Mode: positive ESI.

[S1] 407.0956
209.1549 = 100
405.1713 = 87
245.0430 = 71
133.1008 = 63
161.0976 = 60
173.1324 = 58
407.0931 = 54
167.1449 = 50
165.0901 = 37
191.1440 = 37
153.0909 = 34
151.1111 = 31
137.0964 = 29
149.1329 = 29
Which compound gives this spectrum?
Neutral losses: C6H10O5 to 245.0430. By mass alone: 149.1329 C11H17+, 137.0964 C9H13O+. Observed at 3.3 min.

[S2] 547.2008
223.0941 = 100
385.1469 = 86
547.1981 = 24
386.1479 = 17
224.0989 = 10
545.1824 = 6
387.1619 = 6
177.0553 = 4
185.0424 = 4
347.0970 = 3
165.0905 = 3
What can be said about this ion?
Ion C22H36NaO14+, likely [M+Na]+ of C22H36O14; structure open. Observed at 3.4 min.

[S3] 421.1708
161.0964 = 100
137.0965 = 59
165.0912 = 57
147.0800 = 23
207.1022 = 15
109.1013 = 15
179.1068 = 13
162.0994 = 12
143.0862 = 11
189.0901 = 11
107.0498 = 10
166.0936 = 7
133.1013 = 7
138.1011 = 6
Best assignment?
Best ion formula, uncertain: C18H29O11+. Confidence 0.72. Observed at 3.6 min.
Fragment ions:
m/z 107.0498 C7H7O+
m/z 109.1013 C8H13+
m/z 133.1013 C10H13+
m/z 137.0965 C9H13O+
m/z 143.0862 C11H11+
m/z 147.0800 C10H11O+
m/z 161.0964 C11H13O+
m/z 165.0912 C10H13O2+
m/z 179.1068 C11H15O2+
m/z 207.1022 C12H15O3+
Possible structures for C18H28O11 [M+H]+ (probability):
CC(=CC=CCC(C)C(O)CC(=O)O)C(=O)OCC(O)C(O)C(O)C(O)C(=O)O (in silico), p=0.14
other, p=0.86

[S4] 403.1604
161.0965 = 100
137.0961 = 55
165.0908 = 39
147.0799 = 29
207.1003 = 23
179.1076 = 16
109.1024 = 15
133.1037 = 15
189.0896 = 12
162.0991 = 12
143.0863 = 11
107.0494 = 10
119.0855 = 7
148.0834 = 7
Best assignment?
Ion C18H27O10+, likely [M+H]+ of C18H26O10; structure open. Confidence 0.74. Observed at 3.6 min.
Fragment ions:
m/z 107.0494 C7H7O+
m/z 109.1024 C8H13+
m/z 119.0855 C9H11+
m/z 137.0961 C9H13O+
m/z 143.0863 C11H11+
m/z 161.0965 C11H13O+
m/z 165.0908 C10H13O2+
m/z 179.1076 C11H15O2+

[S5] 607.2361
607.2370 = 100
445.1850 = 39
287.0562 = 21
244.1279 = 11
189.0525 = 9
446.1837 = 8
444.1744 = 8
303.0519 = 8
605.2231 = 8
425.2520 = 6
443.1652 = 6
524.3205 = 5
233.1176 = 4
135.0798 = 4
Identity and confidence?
Ion C28H40NaO13+, likely [M+Na]+ of C28H40O13; structure open. Confidence 0.77. Observed at 3.7 min.
Fragment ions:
m/z 189.0525 C9H10NaO3+
m/z 233.1176 C14H17O3+
m/z 287.0562 C15H11O6+
m/z 303.0519 C15H11O7+
m/z 445.1850 C22H30NaO8+
m/z 607.2370 C28H40NaO13+ (precursor)
Possible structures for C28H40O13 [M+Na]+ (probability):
COc1cc(CC(CO)C(COC2OC(CO)C(O)C(O)C2O)Cc2cc(OC)c(O)c(OC)c2)cc(OC)c1O, p=0.23
COc1cc(CC(CO)C(CO)Cc2cc(OC)c(OC3OC(CO)C(O)C(O)C3O)c(OC)c2)cc(OC)c1O, p=0.10
other, p=0.67

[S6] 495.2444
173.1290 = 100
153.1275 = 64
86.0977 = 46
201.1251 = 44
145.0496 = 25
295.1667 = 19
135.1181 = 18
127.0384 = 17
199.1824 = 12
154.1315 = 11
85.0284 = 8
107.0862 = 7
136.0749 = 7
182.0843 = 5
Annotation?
By mass alone: 173.1290 C8H17N2O2+, 153.1275 C10H17O+, 107.0862 C8H11+, 85.0284 C4H5O2+. Observed at 3.8 min.

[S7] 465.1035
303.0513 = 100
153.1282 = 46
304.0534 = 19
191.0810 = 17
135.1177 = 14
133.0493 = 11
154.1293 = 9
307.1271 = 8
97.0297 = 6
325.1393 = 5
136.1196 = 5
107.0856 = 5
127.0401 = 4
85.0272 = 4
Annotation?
Ion formula C21H21O12+; adduct and structure open. Class: Flavonoids. This scan alone may not settle the call. Confidence 0.98. Observed at 3.8 min.
Fragment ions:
m/z 107.0856 C8H11+
m/z 127.0401 C6H7O3+
m/z 133.0493 C5H9O4+
m/z 135.1177 C10H15+
m/z 303.0513 C15H11O7+

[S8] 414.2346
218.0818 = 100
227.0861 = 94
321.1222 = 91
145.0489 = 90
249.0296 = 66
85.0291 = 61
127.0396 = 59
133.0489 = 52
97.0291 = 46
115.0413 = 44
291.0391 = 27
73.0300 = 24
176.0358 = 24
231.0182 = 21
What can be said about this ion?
By mass alone: 127.0396 C6H7O3+, 97.0291 C5H5O2+, 85.0291 C4H5O2+. Observed at 3.8 min.

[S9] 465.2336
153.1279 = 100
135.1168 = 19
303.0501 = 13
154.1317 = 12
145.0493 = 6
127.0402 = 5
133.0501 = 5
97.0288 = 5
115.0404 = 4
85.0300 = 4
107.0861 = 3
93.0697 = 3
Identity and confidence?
Ion C21H37O11+, likely [M+H]+ of C21H36O11; structure open. Confidence 0.71. Observed at 3.9 min.
Fragment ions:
m/z 97.0288 C5H5O2+
m/z 127.0402 C6H7O3+
m/z 133.0501 C5H9O4+
m/z 135.1168 C10H15+
m/z 145.0493 C6H9O4+
m/z 153.1279 C10H17O+

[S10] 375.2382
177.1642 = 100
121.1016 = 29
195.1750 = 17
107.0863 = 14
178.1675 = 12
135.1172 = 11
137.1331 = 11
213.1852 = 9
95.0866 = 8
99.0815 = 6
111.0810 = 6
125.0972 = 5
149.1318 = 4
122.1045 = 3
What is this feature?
Tentatively Tsangane L 3-glucoside, CC1=C(CCC(C)O)C(C)(C)CC(OC2OC(CO)C(O)C(O)C2O)C1 or a related isomer (C19H34O7, [M+H]+). Class: Prenol lipids. Confidence 0.65. Observed at 3.9 min.
Fragment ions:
m/z 95.0866 C7H11+
m/z 99.0815 C6H11O+
m/z 107.0863 C8H11+
m/z 111.0810 C7H11O+
m/z 121.1016 C9H13+
m/z 125.0972 C8H13O+
m/z 135.1172 C10H15+
m/z 137.1331 C10H17+
m/z 177.1642 C13H21+
m/z 195.1750 C13H23O+
m/z 213.1852 C13H25O2+
Possible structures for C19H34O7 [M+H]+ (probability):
Tsangane L 3-glucoside, CC1=C(CCC(C)O)C(C)(C)CC(OC2OC(CO)C(O)C(O)C2O)C1, p=0.34
CC1=C(CCC(C)OC2OC(CO)C(O)C(O)C2O)C(C)(C)CC(O)C1, p=0.12
other, p=0.54

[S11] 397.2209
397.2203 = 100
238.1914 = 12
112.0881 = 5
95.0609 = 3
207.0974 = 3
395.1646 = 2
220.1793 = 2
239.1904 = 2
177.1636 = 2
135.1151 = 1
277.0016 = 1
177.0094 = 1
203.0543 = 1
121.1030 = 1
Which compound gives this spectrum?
Tentatively Tsangane L 3-glucoside, CC1=C(CCC(C)O)C(C)(C)CC(OC2OC(CO)C(O)C(O)C2O)C1 or a related isomer (C19H34O7, [M+Na]+). Class: Prenol lipids. Another ion of the same compound would help confirm this. Confidence 0.60. Observed at 3.9 min.
Fragment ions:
m/z 177.1636 C13H21+
m/z 203.0543 C6H12NaO6+
m/z 397.2203 C19H34NaO7+ (precursor)

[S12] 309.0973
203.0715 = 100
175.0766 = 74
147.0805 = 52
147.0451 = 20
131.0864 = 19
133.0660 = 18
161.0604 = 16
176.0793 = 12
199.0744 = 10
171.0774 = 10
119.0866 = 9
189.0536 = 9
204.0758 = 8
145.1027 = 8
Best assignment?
Ion C15H17O7+, likely [M+H]+ of C15H16O7; structure open. Confidence 0.77. Observed at 4.0 min.
Fragment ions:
m/z 119.0866 C9H11+
m/z 131.0864 C10H11+
m/z 133.0660 C9H9O+
m/z 147.0451 C9H7O2+
m/z 147.0805 C10H11O+
m/z 161.0604 C10H9O2+
m/z 175.0766 C11H11O2+
m/z 203.0715 C12H11O3+

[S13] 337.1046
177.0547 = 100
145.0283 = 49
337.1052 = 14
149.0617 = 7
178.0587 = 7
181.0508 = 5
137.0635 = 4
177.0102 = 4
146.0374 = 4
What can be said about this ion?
[M+Na]+ of C18H18O5; probably p-Hydroxyphenethyl trans-ferulate, COc1cc(C=CC(=O)OCCc2ccc(O)cc2)ccc1O or a near isomer. Confidence 0.80. Observed at 4.0 min.
Fragment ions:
m/z 145.0283 C9H5O2+
m/z 177.0547 C10H9O3+
m/z 181.0508 C9H9O4+
m/z 337.1052 C18H18NaO5+ (precursor)

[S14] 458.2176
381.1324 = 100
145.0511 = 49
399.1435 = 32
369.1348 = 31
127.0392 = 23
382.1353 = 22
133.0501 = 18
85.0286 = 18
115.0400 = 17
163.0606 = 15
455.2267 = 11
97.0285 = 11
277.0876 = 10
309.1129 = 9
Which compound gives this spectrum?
By mass alone: 163.0606 C6H11O5+, 145.0511 C7H5N4+, 133.0501 C5H9O4+, 127.0392 C6H7O3+, 97.0285 C5H5O2+, 85.0286 C4H5O2+. Observed at 4.0 min.

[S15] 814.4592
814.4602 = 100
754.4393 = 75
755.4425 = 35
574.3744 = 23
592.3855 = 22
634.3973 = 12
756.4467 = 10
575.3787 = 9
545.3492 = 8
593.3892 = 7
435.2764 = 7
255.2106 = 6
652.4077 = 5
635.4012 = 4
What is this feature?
Best ion formula, uncertain: C41H68NO15+. Another ion of the same compound would help confirm this. Confidence 0.74. Observed at 4.1 min.
Fragment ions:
m/z 255.2106 C19H27+
m/z 435.2764 C25H39O6+
m/z 545.3492 C32H49O7+
m/z 574.3744 C33H52NO7+
m/z 592.3855 C33H54NO8+
m/z 634.3973 C35H56NO9+
m/z 652.4077 C35H58NO10+
m/z 754.4393 C39H64NO13+ loss of C2H4O2
m/z 814.4602 C41H68NO15+ (precursor)

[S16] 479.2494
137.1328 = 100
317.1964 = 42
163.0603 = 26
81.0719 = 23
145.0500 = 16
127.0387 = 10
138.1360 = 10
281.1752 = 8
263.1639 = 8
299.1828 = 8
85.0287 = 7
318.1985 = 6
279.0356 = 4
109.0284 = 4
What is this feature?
Ion C22H39O11+, likely [M+H]+ of C22H38O11; structure open. Confidence 0.77. Observed at 4.2 min.
Fragment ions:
m/z 85.0287 C4H5O2+
m/z 109.0284 C6H5O2+
m/z 127.0387 C6H7O3+
m/z 137.1328 C10H17+
m/z 145.0500 C6H9O4+
m/z 163.0603 C6H11O5+
m/z 279.0356 C9H11O10+
m/z 281.1752 C16H25O4+
m/z 317.1964 C16H29O6+

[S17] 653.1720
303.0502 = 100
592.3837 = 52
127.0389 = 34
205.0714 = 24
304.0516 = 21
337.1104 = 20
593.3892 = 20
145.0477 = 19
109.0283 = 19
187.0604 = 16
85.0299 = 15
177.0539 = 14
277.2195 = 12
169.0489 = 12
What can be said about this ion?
Ion C29H33O17+, likely [M+H]+ of C29H32O17; structure open. Observed at 4.2 min.

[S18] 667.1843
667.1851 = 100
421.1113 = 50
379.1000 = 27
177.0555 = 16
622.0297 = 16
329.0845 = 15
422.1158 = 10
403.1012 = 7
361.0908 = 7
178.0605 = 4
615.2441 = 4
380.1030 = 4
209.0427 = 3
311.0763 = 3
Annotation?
Tentatively COc1cc(C=CC(=O)OC2C(O)C(CO)OC2(COC(C)=O)OC2OC(COC(C)=O)C(O)C(O)C2OC(C)=O)ccc1O or a related isomer (C28H36O17, [M+Na]+). Class: Carboxylic acids and derivatives. Confidence 0.52. Observed at 4.3 min.
Fragment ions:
m/z 177.0555 C10H9O3+
m/z 209.0427 C8H10NaO5+
m/z 311.0763 C14H15O8+
m/z 329.0845 C12H18NaO9+
m/z 361.0908 C16H18NaO8+
m/z 403.1012 C18H20NaO9+
m/z 421.1113 C18H22NaO10+
m/z 667.1851 C28H36NaO17+ (precursor)

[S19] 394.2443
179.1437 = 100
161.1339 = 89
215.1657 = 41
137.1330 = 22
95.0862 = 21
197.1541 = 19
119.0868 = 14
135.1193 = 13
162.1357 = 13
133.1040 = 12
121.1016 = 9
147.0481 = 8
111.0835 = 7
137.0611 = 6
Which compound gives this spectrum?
Best ion formula, uncertain: C18H36NO8+. Another ion of the same compound would help confirm this. Confidence 0.56. Observed at 4.3 min.
Fragment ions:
m/z 95.0862 C7H11+
m/z 119.0868 C9H11+
m/z 121.1016 C9H13+
m/z 137.0611 C8H9O2+
m/z 137.1330 C10H17+
m/z 161.1339 C12H17+
m/z 179.1437 C12H19O+
m/z 197.1541 C12H21O2+
m/z 215.1657 C12H23O3+

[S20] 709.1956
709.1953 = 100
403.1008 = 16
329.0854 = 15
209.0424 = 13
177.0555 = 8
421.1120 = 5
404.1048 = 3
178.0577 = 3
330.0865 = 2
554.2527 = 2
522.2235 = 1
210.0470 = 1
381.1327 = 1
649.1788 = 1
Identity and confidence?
Tentatively COc1cc(C=CC(=O)OC2C(O)C(CO)OC2(COC(C)=O)OC2OC(COC(C)=O)C(O)C(OC(C)=O)C2OC(C)=O)ccc1O or a related isomer (C30H38O18, [M+Na]+). Class: Carboxylic acids and derivatives. Confidence 0.52. Observed at 4.5 min.
Fragment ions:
m/z 177.0555 C10H9O3+
m/z 209.0424 C8H10NaO5+
m/z 329.0854 C12H18NaO9+
m/z 381.1327 C20H22NaO6+
m/z 403.1008 C18H20NaO9+
m/z 421.1120 C18H22NaO10+
m/z 649.1788 C30H33O16+ loss of H5NaO2
m/z 709.1953 C30H38NaO18+ (precursor)
Possible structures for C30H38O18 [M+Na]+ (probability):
COc1cc(C=CC(=O)OCC2OC(COC(C)=O)(OC3OC(COC(C)=O)C(OC(C)=O)C(OC(C)=O)C3O)C(O)C2O)ccc1O (in silico), p=0.11
COc1cc(C=CC(=O)OC2C(O)C(CO)OC2(COC(C)=O)OC2OC(COC(C)=O)C(O)C(OC(C)=O)C2OC(C)=O)ccc1O, p=0.08
COc1cc(C=CC(=O)OCC2OC(COC(C)=O)(OC3OC(COC(C)=O)C(OC(C)=O)C(O)C3OC(C)=O)C(O)C2O)ccc1O, p=0.08
other, p=0.73

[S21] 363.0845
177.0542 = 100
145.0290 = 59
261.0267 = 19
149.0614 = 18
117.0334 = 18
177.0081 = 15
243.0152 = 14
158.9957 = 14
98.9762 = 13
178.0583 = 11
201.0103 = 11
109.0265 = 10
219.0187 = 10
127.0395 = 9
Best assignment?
By mass alone: 127.0395 C6H7O3+, 117.0334 C8H5O+. Observed at 4.5 min.

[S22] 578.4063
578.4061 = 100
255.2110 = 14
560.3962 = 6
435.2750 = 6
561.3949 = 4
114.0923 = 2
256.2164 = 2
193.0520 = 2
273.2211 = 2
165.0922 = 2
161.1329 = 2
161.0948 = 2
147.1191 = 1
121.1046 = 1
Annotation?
Tentatively CC1CCC2(NC1)OC1CC3C4CCC5CC(OC6OC(CO)C(O)C(O)C6O)CCC5(C)C4CCC3(C)C1C2C or a related isomer (C33H55NO7, [M+H]+). Class: Steroids and steroid derivatives. Confidence 0.69. Observed at 4.6 min.
Fragment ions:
m/z 114.0923 C6H12NO+
m/z 161.1329 C12H17+
m/z 165.0922 C10H13O2+
m/z 193.0520 C13H7NO+•
m/z 255.2110 C19H27+
m/z 435.2750 C25H39O6+
m/z 560.3962 C33H54NO6+ loss of H2O
m/z 578.4061 C33H56NO7+ (precursor)
Possible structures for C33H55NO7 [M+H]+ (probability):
CC1CCC2(NC1)OC1CC3C4CCC5CC(OC6OC(CO)C(O)C(O)C6O)CCC5(C)C4CCC3(C)C1C2C, p=0.69
other, p=0.31

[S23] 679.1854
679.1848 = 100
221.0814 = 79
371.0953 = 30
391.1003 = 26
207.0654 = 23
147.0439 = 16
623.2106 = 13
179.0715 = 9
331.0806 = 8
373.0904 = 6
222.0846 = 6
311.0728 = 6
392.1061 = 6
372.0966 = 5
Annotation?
Tentatively CC(=O)OCC1OC(OC2(COC(C)=O)OC(CO)C(O)C2OC(=O)C=Cc2ccc(O)cc2)C(O)C(OC(C)=O)C1OC(C)=O or a related isomer (C29H36O17, [M+Na]+). Class: Carboxylic acids and derivatives. Confidence 0.52. Observed at 4.6 min.
Fragment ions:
m/z 147.0439 C9H7O2+
m/z 179.0715 C10H11O3+
m/z 207.0654 C11H11O4+
m/z 221.0814 C12H13O4+
m/z 331.0806 C15H16NaO7+
m/z 371.0953 C14H20NaO10+
m/z 373.0904 C17H18NaO8+
m/z 391.1003 C17H20NaO9+
m/z 679.1848 C29H36NaO17+ (precursor)

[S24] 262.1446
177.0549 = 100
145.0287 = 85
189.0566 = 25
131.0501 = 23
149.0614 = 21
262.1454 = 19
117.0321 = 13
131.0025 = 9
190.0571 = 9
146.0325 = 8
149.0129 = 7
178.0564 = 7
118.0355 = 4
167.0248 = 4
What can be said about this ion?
Candidate ion formulas, none certain: C15H20NO3+, score 0.74. Assuming C15H20NO3+: fragments: 177.0549 C10H9O3+, 145.0287 C9H5O2+, 131.0501 C9H7O+. Observed at 4.8 min.

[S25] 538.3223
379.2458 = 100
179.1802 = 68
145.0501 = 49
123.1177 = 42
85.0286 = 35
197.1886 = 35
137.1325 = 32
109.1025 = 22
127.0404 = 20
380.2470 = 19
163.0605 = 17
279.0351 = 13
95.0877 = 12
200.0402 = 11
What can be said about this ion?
Ion C25H48NO11+, likely [M+NH4]+ of C25H44O11; structure open. Confidence 0.92. Observed at 5.0 min.
Fragment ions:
m/z 85.0286 C4H5O2+
m/z 109.1025 C8H13+
m/z 123.1177 C9H15+
m/z 127.0404 C6H7O3+
m/z 137.1325 C10H17+
m/z 145.0501 C6H9O4+
m/z 163.0605 C6H11O5+
m/z 179.1802 C13H23+
m/z 200.0402 C4H10NO8+
m/z 279.0351 C9H11O10+

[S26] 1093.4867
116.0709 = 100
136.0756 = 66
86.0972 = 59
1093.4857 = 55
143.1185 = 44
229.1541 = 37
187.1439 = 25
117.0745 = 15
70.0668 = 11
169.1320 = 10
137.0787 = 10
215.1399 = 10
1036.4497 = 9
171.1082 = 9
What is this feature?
By mass alone: 143.1185 C7H15N2O+, 116.0709 C5H10NO2+, 86.0972 C5H12N+. Often a marker: 86.0972 (leucine or isoleucine immonium); isomers are possible. Observed at 5.5 min.

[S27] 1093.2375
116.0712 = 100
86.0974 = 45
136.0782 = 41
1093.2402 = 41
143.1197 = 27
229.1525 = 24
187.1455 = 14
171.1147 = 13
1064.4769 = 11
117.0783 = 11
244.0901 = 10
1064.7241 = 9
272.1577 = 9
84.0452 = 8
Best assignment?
By mass alone: 116.0712 C5H10NO2+, 84.0452 C4H6NO+. Observed at 5.5 min.

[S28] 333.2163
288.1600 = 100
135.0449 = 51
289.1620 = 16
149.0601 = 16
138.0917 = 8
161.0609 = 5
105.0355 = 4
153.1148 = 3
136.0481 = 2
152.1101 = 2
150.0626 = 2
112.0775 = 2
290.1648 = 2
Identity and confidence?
Best ion formula, uncertain: C19H29N2O3+. Confidence 0.73. Observed at 6.0 min.
Fragment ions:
m/z 135.0449 C8H7O2+
m/z 138.0917 C8H12NO+
m/z 149.0601 C9H9O2+
m/z 161.0609 C10H9O2+
m/z 288.1600 C17H22NO3+ loss of C2H7N

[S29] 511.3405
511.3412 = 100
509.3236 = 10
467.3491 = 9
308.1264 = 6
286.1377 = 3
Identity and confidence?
Ion C30H48NaO5+, likely [M+Na]+ of C30H48O5; structure open. Observed at 6.1 min.

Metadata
Source given for the study: food metagenome
Acquired on: maXis
Preparation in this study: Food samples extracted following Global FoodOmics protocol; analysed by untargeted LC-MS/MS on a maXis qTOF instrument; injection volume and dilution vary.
Material: blenham apricot
Project: GFOP - subsets - Qemistree
